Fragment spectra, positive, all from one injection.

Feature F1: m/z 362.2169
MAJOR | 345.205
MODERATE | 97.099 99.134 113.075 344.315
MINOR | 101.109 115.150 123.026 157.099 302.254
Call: Composition C17H32NO7+; not identified further. This scan alone may not settle the call. Much of the strong signal is not assigned to this ion. Retention 0.0 min.

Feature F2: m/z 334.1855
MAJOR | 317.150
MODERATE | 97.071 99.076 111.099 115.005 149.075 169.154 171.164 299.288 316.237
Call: Unknown. Retention 0.0 min.

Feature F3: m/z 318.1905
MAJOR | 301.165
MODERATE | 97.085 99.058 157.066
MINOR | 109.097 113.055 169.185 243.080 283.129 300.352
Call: Ion formula probably C15H28NO6+. Retention 0.1 min.
Assigned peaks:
- 301.165 C15H25O6+ (loss of NH3)

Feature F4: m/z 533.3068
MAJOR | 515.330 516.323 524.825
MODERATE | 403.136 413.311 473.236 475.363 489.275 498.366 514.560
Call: Ion formula probably C28H46NaO8+. This scan alone may not settle the call. Much of the strong signal is not assigned to this ion. Retention 0.3 min.

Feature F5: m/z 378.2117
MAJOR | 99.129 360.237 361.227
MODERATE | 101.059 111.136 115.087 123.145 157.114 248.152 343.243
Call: By mass alone: 115.087 C5H11N2O+. Retention 0.4 min.

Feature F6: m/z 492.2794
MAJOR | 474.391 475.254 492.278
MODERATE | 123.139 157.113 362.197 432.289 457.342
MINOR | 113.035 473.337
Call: Composition C23H42NO10+; not identified further. This scan alone may not settle the call. Retention 0.5 min.

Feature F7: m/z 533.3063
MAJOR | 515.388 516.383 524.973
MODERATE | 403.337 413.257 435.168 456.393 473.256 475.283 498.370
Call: Ion formula probably C28H46NaO8+. This scan alone may not settle the call. Much of the strong signal is not assigned to this ion. Retention 0.7 min.

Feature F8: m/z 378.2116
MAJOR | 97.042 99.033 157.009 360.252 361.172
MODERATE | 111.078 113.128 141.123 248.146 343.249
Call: Ion formula probably C17H32NO8+. Much of the strong signal is not assigned to this ion. Retention 0.9 min.

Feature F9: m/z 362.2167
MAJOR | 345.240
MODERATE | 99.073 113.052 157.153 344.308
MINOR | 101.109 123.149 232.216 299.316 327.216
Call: Composition C17H32NO7+; not identified further. This scan alone may not settle the call. Much of the strong signal is not assigned to this ion. Retention 0.9 min.

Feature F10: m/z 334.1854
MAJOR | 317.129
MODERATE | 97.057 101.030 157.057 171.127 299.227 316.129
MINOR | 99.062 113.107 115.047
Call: By mass alone: 113.107 C6H13N2+. Retention 0.9 min.

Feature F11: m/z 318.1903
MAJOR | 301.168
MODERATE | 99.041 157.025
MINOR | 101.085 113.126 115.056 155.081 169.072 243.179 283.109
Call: Ion formula probably C15H28NO6+. This scan alone may not settle the call. Retention 0.9 min.

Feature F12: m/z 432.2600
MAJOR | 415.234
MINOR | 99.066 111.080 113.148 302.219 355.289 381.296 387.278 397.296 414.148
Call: Ion formula probably C22H34N5O4+. Retention 0.9 min.
Assigned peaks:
- 415.234 C22H31N4O4+ (loss of NH3)
- 111.080 C7H11O+

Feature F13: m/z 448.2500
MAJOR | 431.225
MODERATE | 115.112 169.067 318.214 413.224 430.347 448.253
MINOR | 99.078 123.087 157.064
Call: Neutral losses: NH3 to 431.225. By mass alone: 115.112 C7H15O+. Retention 1.0 min.

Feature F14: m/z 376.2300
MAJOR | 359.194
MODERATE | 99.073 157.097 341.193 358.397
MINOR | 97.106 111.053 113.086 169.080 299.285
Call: Neutral losses: H2O + NH3 to 341.193. By mass alone: 157.097 C7H13N2O2+. Retention 1.1 min.

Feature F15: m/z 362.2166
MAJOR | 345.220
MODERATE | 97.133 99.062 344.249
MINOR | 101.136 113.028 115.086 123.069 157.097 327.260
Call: Composition C17H32NO7+; not identified further. This scan alone may not settle the call. Much of the strong signal is not assigned to this ion. Retention 1.3 min.

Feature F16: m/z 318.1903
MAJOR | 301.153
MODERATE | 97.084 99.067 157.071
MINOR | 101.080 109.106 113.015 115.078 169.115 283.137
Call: Composition C15H28NO6+; not identified further. This scan alone may not settle the call. Retention 1.3 min.

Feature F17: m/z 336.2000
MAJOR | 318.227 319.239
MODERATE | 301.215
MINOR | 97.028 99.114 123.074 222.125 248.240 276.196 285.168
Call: By mass alone: 97.028 C5H5O2+. Retention 1.5 min.

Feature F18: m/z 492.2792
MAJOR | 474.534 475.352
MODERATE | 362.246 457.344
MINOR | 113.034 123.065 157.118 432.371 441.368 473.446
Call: Composition C23H42NO10+; not identified further. This scan alone may not settle the call. Much of the strong signal is not assigned to this ion. Retention 1.6 min.

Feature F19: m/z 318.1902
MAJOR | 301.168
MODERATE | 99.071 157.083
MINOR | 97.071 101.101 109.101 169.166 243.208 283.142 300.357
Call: Ion formula probably C15H28NO6+. This scan alone may not settle the call. Retention 1.7 min.

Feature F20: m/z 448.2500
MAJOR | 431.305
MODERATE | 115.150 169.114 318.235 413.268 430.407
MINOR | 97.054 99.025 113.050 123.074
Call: Not annotated. Retention 1.8 min.

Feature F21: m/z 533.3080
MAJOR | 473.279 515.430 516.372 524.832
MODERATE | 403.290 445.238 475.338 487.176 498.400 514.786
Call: Ion formula probably C28H46NaO8+. This scan alone may not settle the call. Much of the strong signal is not assigned to this ion. Retention 2.1 min.

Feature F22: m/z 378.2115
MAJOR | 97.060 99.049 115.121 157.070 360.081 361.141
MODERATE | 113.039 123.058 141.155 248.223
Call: Not annotated. Retention 2.1 min.

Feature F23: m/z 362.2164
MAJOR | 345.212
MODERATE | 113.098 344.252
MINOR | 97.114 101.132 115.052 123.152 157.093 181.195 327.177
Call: Composition C17H32NO7+; not identified further. This scan alone may not settle the call. Retention 2.1 min.

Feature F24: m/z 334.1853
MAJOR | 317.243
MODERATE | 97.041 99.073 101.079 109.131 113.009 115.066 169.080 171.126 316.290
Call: Composition C15H28NO7+; not identified further. This scan alone may not settle the call. Much of the strong signal is not assigned to this ion. Retention 2.1 min.

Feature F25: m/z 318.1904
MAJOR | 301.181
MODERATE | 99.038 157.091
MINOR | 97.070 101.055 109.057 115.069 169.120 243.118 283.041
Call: Composition C15H28NO6+; not identified further. This scan alone may not settle the call. Much of the strong signal is not assigned to this ion. Retention 2.2 min.

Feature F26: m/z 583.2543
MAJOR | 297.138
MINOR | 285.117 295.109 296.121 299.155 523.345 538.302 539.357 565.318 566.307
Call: Ion formula probably C33H35N4O6+. This scan alone may not settle the call. Retention 2.3 min.
Assigned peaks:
- 299.155 C21H19N2+
- 297.138 C21H17N2+

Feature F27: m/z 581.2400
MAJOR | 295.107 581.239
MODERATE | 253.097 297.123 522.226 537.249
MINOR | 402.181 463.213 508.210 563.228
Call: Ion C33H33N4O6+, likely [M+H]+ of C33H32N4O6; structure open. Likely class: Tetrapyrroles and derivatives. Retention 2.4 min.
Assigned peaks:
- 581.239 C33H33N4O6+ (precursor)
- 563.228 C33H31N4O5+ (loss of H2O)
- 537.249 C32H33N4O4+ (loss of CO2)
- 463.213 C29H27N4O2+ (loss of C4H6O4)
- 402.181 C24H24N3O3+ (loss of C9H9NO3)
- 297.123 C17H17N2O3+
- 295.107 C17H15N2O3+
- 253.097 C15H13N2O2+

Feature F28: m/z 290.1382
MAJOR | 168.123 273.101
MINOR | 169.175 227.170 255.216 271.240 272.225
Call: Ion formula probably C16H20NO4+. This scan alone may not settle the call. Retention 2.5 min.

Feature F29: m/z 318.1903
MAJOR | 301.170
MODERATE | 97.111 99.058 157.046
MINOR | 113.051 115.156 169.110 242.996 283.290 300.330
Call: Composition C15H28NO6+; not identified further. This scan alone may not settle the call. Much of the strong signal is not assigned to this ion. Retention 2.5 min.

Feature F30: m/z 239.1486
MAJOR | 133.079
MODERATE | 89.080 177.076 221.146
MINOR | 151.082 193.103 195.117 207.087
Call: Composition C10H23O6+; not identified further. This scan alone may not settle the call. Much of the strong signal is not assigned to this ion. Retention 2.5 min.

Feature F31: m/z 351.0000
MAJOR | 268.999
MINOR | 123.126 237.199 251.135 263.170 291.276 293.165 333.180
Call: Likely salt cluster ion: C8H12O8Na5+. This scan alone may not settle the call. Retention 2.6 min.

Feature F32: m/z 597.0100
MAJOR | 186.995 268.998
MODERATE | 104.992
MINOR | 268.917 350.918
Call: Likely salt cluster ion: C14H21O14Na8+. Retention 2.6 min.

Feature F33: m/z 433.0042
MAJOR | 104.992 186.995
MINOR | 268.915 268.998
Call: Likely salt cluster ion: C10H15O10Na6+. Retention 2.7 min.

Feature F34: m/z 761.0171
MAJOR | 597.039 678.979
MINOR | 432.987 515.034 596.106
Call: Likely salt cluster ion: C18H27O18Na10+. This scan alone may not settle the call. Retention 2.7 min.

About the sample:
Instrument: LTQ Velos ETD
Sample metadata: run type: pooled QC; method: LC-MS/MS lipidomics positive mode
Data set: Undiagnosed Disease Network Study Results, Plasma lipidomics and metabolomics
